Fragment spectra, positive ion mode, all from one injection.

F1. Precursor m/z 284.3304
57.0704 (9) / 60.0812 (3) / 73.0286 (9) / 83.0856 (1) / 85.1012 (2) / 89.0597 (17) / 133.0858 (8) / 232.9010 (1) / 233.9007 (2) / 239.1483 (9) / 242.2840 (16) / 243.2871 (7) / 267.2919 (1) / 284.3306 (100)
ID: Ion formula probably C19H42N+. RT = 2.5 min

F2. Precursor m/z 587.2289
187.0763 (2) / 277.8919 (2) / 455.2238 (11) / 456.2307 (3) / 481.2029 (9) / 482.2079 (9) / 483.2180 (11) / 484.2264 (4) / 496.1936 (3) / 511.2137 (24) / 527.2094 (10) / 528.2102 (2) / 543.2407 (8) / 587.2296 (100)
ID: Ion C35H31N4O5+, likely [M+H]+ of C35H30N4O5; structure open. Likely class: Tetrapyrroles and derivatives. RT = 2.7 min.
Peak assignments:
  587.2296 = C35H31N4O5+ precursor
  543.2407 = C34H31N4O3+ loss of CO2
  511.2137 = C33H27N4O2+ loss of C2H4O3
  484.2264 = C34H30NO2+
  482.2079 = C29H28N3O4+
  481.2029 = C32H25N4O+
  456.2307 = C31H28N4+•
  455.2238 = C31H27N4+
  187.0763 = C12H11O2+
Structure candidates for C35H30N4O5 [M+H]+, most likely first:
  C=CC1=C(C)c2cc3[nH]c(c(C=CC(=O)O)c3C)c3c4nc(cc5[nH]c(cc1n2)c(C)c5C=C)C(C)=C4C(=O)C3C(=O)OC (0.30)
  none of these (0.70)

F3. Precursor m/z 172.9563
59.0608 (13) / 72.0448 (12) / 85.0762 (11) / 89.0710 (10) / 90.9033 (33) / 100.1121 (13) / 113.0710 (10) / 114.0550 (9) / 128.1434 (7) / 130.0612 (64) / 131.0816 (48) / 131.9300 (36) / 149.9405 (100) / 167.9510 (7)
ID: Likely inorganic or metal-containing ion. RT = 2.8 min

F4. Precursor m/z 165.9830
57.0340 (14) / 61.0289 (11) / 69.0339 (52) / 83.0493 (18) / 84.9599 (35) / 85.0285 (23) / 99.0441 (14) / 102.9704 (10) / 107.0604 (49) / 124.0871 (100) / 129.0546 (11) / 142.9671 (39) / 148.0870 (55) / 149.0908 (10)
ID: Formula: undetermined. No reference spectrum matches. RT = 3.2 min

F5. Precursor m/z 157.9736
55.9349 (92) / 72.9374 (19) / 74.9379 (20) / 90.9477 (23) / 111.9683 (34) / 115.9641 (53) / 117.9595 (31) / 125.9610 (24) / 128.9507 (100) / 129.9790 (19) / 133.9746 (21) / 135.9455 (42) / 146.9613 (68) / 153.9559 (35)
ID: Likely inorganic or metal-containing ion. RT = 3.4 min

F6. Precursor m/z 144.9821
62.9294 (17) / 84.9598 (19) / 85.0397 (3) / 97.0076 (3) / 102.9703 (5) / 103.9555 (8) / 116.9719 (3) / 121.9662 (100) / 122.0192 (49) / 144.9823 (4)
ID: Likely inorganic or metal-containing ion. RT = 3.5 min

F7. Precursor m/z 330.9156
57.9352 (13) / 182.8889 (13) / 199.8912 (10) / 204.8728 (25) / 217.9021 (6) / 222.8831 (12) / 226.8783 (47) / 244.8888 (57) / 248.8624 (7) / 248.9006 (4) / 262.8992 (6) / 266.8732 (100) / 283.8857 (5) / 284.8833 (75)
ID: Likely inorganic or metal-containing ion. RT = 3.6 min

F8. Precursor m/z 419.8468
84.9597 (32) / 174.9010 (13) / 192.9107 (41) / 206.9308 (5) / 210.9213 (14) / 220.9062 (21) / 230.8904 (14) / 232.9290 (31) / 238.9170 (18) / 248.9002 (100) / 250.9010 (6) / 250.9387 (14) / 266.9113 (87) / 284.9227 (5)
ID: Likely inorganic or metal-containing ion. RT = 3.6 min

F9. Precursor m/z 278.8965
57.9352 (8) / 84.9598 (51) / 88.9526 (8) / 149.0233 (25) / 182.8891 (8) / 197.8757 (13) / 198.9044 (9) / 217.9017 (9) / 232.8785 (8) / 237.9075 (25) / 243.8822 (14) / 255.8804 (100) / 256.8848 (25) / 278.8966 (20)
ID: Likely inorganic or metal-containing ion. RT = 3.6 min

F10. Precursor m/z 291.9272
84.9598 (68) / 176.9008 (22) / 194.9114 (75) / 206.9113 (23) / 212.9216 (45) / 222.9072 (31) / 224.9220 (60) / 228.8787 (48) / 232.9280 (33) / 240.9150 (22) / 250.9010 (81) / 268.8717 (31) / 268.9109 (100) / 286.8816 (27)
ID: Likely inorganic or metal-containing ion. RT = 3.6 min

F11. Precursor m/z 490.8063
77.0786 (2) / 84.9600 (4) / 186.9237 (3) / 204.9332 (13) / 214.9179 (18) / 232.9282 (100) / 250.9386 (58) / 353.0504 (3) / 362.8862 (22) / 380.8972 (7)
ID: Likely inorganic or metal-containing ion. RT = 3.7 min

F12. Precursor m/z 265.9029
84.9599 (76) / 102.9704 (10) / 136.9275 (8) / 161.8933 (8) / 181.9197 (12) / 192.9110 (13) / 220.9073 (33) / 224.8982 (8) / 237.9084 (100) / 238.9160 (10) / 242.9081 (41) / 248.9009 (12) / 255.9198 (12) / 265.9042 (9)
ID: Likely inorganic or metal-containing ion. RT = 3.8 min

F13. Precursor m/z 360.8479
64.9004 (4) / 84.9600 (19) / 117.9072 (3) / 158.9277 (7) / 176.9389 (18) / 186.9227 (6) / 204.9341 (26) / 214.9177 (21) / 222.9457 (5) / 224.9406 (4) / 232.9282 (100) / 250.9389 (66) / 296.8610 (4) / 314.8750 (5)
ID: Likely inorganic or metal-containing ion. RT = 3.8 min

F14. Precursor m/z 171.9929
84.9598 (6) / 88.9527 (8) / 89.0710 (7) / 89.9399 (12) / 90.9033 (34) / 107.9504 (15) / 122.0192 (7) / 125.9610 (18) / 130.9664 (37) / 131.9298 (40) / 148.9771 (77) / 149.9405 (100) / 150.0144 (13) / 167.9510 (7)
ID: Likely inorganic or metal-containing ion. RT = 3.9 min

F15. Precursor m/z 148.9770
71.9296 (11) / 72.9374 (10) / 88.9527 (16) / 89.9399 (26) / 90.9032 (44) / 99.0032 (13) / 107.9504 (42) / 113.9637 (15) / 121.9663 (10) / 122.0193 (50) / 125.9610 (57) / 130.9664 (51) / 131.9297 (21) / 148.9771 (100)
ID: Likely inorganic or metal-containing ion. RT = 3.9 min

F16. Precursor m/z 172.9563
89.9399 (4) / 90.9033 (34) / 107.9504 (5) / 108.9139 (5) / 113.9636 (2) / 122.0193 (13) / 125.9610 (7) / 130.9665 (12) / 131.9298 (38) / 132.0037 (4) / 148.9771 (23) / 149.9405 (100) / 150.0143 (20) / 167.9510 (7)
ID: Likely inorganic or metal-containing ion. RT = 3.9 min

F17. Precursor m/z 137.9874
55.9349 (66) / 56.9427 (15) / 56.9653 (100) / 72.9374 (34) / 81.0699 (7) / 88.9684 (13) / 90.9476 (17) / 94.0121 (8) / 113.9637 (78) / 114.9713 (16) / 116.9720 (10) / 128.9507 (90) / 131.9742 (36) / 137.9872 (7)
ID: Likely inorganic or metal-containing ion. RT = 4.0 min

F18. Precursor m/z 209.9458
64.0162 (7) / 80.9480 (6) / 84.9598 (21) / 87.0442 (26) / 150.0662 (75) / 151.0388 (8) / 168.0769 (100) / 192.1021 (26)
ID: Formula: undetermined. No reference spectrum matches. RT = 4.0 min

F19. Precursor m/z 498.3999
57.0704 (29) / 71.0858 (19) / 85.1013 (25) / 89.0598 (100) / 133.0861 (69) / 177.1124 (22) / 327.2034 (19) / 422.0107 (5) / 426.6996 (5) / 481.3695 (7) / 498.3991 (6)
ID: Tentatively CCCCCCCCCCCOCCOCCOCCOCCOCCOCCOCCO or a related isomer (C25H52O8, [M+NH4]+). Likely class: Organooxygen compounds. RT = 5.3 min.
Peak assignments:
  498.3991 = C25H56NO8+ precursor
  177.1124 = C8H17O4+
  133.0861 = C6H13O3+
  89.0598 = C4H9O2+
  85.1013 = C6H13+
  71.0858 = C5H11+
  57.0704 = C4H9+
Structure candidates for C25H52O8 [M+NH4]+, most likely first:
  CCCCCCCCCCCOCCOCCOCCOCCOCCOCCOCCO (0.70)
  none of these (0.30)

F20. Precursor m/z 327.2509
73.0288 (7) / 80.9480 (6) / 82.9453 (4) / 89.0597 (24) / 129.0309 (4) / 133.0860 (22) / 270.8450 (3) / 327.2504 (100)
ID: Tentatively 2-[2-(2-undecoxyethoxy)ethoxy]ethanol, CCCCCCCCCCCOCCOCCOCCO or a related isomer (C17H36O4, [M+Na]+). Likely class: Organooxygen compounds. Another ion of the same compound would help confirm this. RT = 5.4 min.
Peak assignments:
  327.2504 = C17H36NaO4+ precursor
  73.0288 = C3H5O2+

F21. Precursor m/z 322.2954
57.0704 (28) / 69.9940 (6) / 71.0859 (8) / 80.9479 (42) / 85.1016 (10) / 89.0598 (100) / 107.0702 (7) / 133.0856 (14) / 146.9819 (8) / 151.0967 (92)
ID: [M+NH4]+ of C17H36O4; probably 2-[2-(2-undecoxyethoxy)ethoxy]ethanol, CCCCCCCCCCCOCCOCCOCCO or a near isomer. Likely class: Organooxygen compounds. RT = 5.4 min.
Peak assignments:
  151.0967 = C6H15O4+
  107.0702 = C4H11O3+
  85.1016 = C6H13+
  71.0859 = C5H11+
  57.0704 = C4H9+
Structure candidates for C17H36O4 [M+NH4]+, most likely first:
  2-[2-(2-undecoxyethoxy)ethoxy]ethanol, CCCCCCCCCCCOCCOCCOCCO (0.71)
  none of these (0.29)

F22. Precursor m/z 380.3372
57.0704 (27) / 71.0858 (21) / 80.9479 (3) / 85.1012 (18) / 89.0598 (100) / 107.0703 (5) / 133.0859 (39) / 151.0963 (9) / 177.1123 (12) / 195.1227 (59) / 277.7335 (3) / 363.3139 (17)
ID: [M+NH4]+ of C20H42O5; probably 3,6,9,12-Tetraoxatetracosan-1-ol, CCCCCCCCCCCCOCCOCCOCCOCCO or a near isomer. Likely class: Organooxygen compounds. RT = 5.5 min.
Peak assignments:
  195.1227 = C8H19O5+
  151.0963 = C6H15O4+
  107.0703 = C4H11O3+
  85.1012 = C6H13+
  71.0858 = C5H11+
  57.0704 = C4H9+
Structure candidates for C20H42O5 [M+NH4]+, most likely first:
  3,6,9,12-Tetraoxatetracosan-1-ol, CCCCCCCCCCCCOCCOCCOCCOCCO (0.80)
  2-[2-[2-[2-(5-methylundecoxy)ethoxy]ethoxy]ethoxy]ethanol, CCCCCCC(C)CCCCOCCOCCOCCOCCO (0.05)
  none of these (0.15)

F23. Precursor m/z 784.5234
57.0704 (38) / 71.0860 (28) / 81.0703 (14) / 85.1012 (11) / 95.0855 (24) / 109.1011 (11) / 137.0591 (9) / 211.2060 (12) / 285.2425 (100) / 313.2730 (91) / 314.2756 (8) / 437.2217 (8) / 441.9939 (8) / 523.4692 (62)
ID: Ion C39H78NO12S+, likely [M+NH4]+ of C39H74O12S; structure open. Likely class: Glycerolipids. RT = 5.7 min.
Peak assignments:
  437.2217 = C20H37O8S+
  313.2730 = C19H37O3+
  285.2425 = C17H33O3+
  211.2060 = C14H27O+
  137.0591 = C8H9O2+
  109.1011 = C8H13+
  95.0855 = C7H11+
  85.1012 = C6H13+
  81.0703 = C6H9+
  71.0860 = C5H11+
  57.0704 = C4H9+

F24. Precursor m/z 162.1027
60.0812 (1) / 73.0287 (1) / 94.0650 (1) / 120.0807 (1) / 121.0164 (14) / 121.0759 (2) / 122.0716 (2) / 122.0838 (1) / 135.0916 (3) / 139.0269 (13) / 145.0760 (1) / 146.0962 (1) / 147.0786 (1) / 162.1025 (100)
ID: Ion formula probably C9H12N3+. Another ion of the same compound would help confirm this. RT = 5.8 min

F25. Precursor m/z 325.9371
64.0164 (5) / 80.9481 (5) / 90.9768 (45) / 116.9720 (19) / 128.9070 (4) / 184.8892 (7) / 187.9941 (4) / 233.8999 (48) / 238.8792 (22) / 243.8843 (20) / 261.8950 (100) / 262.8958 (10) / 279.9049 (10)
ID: Likely inorganic or metal-containing ion. RT = 6.0 min

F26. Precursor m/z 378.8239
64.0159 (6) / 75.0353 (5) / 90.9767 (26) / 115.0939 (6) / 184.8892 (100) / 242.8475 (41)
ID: Likely inorganic or metal-containing ion. RT = 6.0 min

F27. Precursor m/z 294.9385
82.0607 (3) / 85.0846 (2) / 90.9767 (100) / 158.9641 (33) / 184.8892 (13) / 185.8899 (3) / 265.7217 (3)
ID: Likely inorganic or metal-containing ion. RT = 6.0 min

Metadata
Mass spectrometer: Q Exactive
Method: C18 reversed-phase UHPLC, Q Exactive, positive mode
Run type: blank
Project: EMP 500 Metabolomics
Tags: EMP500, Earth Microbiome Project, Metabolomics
